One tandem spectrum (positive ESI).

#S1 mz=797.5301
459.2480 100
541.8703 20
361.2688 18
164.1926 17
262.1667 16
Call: Ion formula probably C42H79NaO10P+.
Annotated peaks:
459.2480 C21H41NaO7P+

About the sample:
Species: Homo sapiens
Acquired on: Thermo Q Exactive Orbitrap
Method: positive polarity, reversed-phase C18
Extract: butanol-methanol (1:1)
Material: LNCaP AI cells
Strain: LNCaP AI
Sample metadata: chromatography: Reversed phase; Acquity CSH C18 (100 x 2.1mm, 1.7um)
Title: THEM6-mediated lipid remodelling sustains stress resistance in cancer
